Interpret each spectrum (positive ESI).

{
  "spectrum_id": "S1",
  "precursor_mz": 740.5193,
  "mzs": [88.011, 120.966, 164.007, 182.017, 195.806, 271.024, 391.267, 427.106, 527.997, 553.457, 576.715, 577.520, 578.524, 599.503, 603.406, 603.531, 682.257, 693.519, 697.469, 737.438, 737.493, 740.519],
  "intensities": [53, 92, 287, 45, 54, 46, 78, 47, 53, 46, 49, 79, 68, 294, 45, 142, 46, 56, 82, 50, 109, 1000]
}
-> Ion formula probably C39H76NNaO8P+. RT = 837 s

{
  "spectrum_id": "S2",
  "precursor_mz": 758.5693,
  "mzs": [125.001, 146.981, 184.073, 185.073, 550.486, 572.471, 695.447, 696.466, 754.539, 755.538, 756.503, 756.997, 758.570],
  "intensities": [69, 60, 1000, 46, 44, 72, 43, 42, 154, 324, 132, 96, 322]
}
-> Ion C42H81NO8P+, likely [M+H]+ of C42H80NO8P; structure open. Class: Glycerophospholipids. Confidence 0.91. RT = 843 s.
Peaks: m/z 758.570 precursor; m/z 184.073 C5H15NO4P+

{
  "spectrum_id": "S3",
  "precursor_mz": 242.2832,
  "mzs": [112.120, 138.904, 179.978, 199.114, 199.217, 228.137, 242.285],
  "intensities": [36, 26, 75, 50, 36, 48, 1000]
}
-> Ion formula probably C16H36N+. A better scan would help confirm this. RT = 850 s

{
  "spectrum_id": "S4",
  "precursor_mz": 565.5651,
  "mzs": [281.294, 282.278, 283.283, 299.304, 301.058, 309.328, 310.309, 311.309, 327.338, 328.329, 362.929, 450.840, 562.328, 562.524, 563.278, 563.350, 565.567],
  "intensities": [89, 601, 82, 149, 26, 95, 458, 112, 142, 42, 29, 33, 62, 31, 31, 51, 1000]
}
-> [M+H]+ of C36H72N2O2; probably N-[2-(hexadecanoylamino)ethyl]octadecanamide, CCCCCCCCCCCCCCCCCC(=O)NCCNC(=O)CCCCCCCCCCCCCCC or a near isomer. A better scan would help confirm this. Confidence 0.73. RT = 859 s.
Peaks: m/z 565.567 precursor; m/z 310.309 C20H40NO+; m/z 299.304 C18H39N2O+; m/z 282.278 C18H36NO+; m/z 281.294 C18H37N2+
Candidates for C36H72N2O2 [M+H]+, with the chance of each: N-[2-(hexadecanoylamino)ethyl]octadecanamide, CCCCCCCCCCCCCCCCCC(=O)NCCNC(=O)CCCCCCCCCCCCCCC: 73%; other: 27%

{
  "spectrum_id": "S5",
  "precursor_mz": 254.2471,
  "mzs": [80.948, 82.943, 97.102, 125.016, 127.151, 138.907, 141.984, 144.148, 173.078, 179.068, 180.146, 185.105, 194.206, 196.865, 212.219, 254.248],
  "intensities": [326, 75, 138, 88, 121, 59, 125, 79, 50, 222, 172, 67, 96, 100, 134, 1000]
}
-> Ion formula probably C16H32NO+. A better scan would help confirm this. RT = 860 s

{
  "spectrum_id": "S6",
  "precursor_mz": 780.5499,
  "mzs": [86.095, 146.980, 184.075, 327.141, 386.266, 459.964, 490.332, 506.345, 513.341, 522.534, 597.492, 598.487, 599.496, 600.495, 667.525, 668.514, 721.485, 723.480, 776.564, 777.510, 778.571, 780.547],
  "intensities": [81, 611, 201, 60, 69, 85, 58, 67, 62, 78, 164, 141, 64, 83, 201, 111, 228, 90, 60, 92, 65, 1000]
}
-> Probably PC 34:2, C42H80NO8P, as [M+Na]+. Confidence 0.88. RT = 860 s.
Peaks: m/z 780.547 precursor; m/z 723.480 C38H71NNaO8P+•; m/z 184.075 C12H10NO+; m/z 146.980 C2H5NaO4P+

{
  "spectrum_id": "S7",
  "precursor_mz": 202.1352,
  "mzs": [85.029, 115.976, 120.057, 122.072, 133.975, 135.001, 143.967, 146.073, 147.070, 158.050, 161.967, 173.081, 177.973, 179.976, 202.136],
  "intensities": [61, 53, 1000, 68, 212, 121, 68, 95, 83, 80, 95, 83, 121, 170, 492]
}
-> Composition C11H21ClN+; not identified further. A better scan would help confirm this. Confidence 0.90. RT = 861 s.
Peaks: m/z 202.136 precursor; m/z 146.073 C7H13ClN+ loss of C4H8; m/z 122.072 C5H13ClN+ loss of C6H8; m/z 120.057 C5H11ClN+ loss of C6H10

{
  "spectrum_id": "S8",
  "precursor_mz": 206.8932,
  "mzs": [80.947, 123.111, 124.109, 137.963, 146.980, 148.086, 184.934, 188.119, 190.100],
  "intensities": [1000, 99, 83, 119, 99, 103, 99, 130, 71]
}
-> Reads as inorganic or metal-containing ion. A better scan would help confirm this. Confidence 0.76. RT = 867 s

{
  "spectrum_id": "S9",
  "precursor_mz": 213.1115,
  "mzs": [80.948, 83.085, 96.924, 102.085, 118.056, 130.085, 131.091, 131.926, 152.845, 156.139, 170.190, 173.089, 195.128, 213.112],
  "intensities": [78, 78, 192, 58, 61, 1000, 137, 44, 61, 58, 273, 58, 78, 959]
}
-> Low-mass fragments fit 83.085 C6H11+. RT = 870 s

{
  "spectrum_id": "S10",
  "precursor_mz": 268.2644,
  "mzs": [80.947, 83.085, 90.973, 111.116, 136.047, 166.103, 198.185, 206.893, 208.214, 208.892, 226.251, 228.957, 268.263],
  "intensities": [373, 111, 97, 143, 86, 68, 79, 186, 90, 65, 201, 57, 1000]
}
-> Ion formula probably C17H34NO+. A better scan would help confirm this. RT = 872 s

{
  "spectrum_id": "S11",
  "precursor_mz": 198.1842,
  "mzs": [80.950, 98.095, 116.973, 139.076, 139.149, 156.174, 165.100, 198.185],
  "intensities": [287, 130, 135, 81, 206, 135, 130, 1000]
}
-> Ion formula probably C12H24NO+. A better scan would help confirm this. RT = 874 s

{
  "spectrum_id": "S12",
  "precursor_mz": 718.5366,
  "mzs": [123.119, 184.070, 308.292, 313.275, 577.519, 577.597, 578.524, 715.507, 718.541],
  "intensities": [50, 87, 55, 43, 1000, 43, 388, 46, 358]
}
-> Composition C39H77NO8P+; not identified further. Class: Glycerophospholipids. A better scan would help confirm this. Confidence 0.98. RT = 874 s.
Peaks: m/z 718.541 precursor; m/z 577.519 C37H69O4+

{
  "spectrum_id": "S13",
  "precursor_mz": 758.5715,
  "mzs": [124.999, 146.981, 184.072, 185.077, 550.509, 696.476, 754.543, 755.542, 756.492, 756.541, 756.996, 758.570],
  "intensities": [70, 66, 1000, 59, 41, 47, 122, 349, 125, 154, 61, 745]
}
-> Ion C42H81NO8P+, likely [M+H]+ of C42H80NO8P; structure open. Class: Glycerophospholipids. Confidence 0.91. RT = 874 s.
Peaks: m/z 758.570 precursor; m/z 184.072 C5H15NO4P+; m/z 124.999 C2H6O4P+

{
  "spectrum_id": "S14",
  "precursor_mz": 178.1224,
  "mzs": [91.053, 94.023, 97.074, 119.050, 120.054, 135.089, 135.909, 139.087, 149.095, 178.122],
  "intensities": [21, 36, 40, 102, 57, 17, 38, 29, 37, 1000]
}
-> Ion formula probably C11H16NO+. RT = 877 s

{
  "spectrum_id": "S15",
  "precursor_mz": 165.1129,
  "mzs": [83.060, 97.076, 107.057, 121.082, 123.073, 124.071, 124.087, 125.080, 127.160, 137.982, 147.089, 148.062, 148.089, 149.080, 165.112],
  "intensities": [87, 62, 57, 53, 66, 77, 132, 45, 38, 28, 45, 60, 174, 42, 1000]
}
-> Composition C8H13N4+; not identified further. A better scan would help confirm this. RT = 878 s

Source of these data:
Sample origin: Mus musculus
Instrument: Bruker impact HD (Q-TOF)
Preparation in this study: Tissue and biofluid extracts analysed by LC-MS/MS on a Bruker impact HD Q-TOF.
Time: embryonic day 17.5
Study: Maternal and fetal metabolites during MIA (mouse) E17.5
Keywords: Microbiome, pregnancy, fetomaternal
Accession: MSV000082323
